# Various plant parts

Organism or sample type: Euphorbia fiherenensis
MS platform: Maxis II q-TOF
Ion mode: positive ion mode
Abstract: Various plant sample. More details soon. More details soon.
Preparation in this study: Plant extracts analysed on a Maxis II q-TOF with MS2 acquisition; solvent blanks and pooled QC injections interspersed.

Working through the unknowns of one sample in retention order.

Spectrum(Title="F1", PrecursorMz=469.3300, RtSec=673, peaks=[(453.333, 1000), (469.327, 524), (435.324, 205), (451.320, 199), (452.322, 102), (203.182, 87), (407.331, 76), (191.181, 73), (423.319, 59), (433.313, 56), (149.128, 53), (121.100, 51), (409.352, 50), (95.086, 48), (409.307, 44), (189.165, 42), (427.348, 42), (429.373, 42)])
Ion formula C30H45O4+; adduct and structure open.

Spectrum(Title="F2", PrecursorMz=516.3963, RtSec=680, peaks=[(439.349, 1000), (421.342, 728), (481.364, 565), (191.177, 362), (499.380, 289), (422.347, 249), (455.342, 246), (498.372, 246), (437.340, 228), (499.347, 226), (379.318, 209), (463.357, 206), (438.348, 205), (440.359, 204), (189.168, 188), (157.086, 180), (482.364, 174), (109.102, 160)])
Precursor loses C6H6 to 438.348. Fragments with one fitting formula: 109.102 C8H13+.

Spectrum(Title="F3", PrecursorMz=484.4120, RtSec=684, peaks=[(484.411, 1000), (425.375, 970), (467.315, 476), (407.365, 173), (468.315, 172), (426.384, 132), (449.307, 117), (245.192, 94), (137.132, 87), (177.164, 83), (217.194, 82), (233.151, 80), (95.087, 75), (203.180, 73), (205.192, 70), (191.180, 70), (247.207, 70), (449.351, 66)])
Ion formula probably C32H54NO2+. Confidence 0.56.
Peaks:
484.411 = precursor
425.375 = C30H49O+ (loss of C2H5NO)
407.365 = C30H47+ (loss of C2H7NO2)
247.207 = C17H27O+
245.192 = C17H25O+
233.151 = C15H21O2+
217.194 = C16H25+
205.192 = C15H25+
137.132 = C10H17+
95.087 = C7H11+

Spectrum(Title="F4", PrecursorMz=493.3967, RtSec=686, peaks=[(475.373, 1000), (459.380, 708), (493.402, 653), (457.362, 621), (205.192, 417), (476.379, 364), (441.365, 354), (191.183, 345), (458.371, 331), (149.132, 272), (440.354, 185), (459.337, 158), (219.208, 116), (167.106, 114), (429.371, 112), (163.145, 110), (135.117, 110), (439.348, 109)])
Ion formula probably C29H53N2O4+. Another ion of the same compound would help confirm this.

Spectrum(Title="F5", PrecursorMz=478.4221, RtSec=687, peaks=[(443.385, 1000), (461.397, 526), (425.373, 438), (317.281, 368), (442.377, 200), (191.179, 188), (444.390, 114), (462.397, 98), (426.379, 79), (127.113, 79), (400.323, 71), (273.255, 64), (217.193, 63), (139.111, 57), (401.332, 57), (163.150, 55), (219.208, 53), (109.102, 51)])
Ion formula probably C30H56NO3+. Confidence 0.61.
Peaks:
462.397 = C29H52NO3+ (loss of CH4)
461.397 = C30H53O3+ (loss of NH3)
443.385 = C30H51O2+ (loss of H2O + NH3)
425.373 = C30H49O+ (loss of 2 H2O + NH3)
317.281 = C22H37O+
273.255 = C20H33+
219.208 = C16H27+
217.193 = C16H25+
139.111 = C9H15O+
127.113 = C8H15O+
109.102 = C8H13+

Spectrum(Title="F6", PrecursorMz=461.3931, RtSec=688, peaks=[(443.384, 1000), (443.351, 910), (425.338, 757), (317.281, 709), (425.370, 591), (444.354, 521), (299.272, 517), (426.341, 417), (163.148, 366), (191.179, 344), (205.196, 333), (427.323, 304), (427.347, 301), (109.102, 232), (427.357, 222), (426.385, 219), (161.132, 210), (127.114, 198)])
Ion formula probably C30H51O3+. The selected precursor is its M+2 isotope peak. Confidence 0.59.

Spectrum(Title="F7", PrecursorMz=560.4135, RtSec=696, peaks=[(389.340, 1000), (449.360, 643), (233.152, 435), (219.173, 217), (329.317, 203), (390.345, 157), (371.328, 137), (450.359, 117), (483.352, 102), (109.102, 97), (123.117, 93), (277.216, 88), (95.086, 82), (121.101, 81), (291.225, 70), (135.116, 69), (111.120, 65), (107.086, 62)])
Fragments with one fitting formula: 109.102 C8H13+.

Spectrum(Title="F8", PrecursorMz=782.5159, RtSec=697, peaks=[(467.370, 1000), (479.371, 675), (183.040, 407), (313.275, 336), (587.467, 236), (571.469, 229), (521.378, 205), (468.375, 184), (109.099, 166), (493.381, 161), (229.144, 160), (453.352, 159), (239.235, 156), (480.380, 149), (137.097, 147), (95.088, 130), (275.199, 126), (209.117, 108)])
No confident match or formula.

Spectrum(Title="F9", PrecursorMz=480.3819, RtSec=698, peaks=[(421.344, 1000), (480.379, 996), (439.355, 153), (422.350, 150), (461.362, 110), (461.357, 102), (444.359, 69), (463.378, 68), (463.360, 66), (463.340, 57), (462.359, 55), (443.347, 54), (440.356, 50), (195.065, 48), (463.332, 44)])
Ion formula probably C32H50NO2+. Another ion of the same compound would help confirm this. Confidence 0.85.
Peaks:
480.379 = precursor
463.360 = C32H47O2+ (loss of NH3)
444.359 = C32H46N+ (loss of 2 H2O)
439.355 = C30H47O2+ (loss of C2H3N)
421.344 = C30H45O+ (loss of C2H5NO)

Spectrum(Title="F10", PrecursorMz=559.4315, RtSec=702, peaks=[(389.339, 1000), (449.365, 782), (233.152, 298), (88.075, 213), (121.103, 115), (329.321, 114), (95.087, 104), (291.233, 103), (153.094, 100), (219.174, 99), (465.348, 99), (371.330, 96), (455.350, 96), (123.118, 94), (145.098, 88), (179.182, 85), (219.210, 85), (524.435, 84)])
Fragments with one fitting formula: 95.087 C7H11+, 88.075 C4H10NO+.

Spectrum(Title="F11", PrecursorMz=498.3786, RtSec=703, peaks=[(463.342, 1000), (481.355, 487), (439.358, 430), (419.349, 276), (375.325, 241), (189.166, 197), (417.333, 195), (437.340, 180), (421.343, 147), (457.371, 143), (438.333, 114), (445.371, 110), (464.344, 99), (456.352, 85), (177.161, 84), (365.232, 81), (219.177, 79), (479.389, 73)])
Precursor loses NH3 to 481.355, H2O + NH3 to 463.342.

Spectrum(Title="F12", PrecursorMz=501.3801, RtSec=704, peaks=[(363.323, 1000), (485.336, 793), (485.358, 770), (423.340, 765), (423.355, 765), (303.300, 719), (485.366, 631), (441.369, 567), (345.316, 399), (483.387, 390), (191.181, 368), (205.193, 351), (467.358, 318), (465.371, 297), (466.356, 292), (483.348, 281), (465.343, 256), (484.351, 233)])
Precursor loses NH3 to 484.351.

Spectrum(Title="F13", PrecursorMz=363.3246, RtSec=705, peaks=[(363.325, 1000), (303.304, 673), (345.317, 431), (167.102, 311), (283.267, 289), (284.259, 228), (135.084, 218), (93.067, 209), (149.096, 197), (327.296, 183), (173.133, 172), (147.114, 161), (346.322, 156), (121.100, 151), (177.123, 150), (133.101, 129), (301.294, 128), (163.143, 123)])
Ion formula probably C24H43O2+.

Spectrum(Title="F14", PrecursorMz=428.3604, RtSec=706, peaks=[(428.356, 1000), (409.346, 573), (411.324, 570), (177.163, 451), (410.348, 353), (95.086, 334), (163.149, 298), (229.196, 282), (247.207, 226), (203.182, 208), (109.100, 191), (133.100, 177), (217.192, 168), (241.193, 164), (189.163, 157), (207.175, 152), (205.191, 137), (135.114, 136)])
Ion formula probably C29H47O2+. The selected precursor is its M+1 isotope peak. Confidence 0.63.

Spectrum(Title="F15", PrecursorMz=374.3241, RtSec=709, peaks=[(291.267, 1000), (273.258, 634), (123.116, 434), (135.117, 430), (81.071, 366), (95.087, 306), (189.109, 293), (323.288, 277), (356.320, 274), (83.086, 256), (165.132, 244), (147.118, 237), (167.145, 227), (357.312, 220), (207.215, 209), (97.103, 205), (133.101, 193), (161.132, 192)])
Ion C21H44NO4+, likely [M+NH4]+ of C21H40O4; structure open. A better scan would help confirm this. Confidence 0.84.
Peaks:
291.267 = C20H35O+ (loss of CH9NO3)
273.258 = C20H33+
147.118 = C11H15+
133.101 = C10H13+
95.087 = C7H11+
83.086 = C6H11+
81.071 = C6H9+
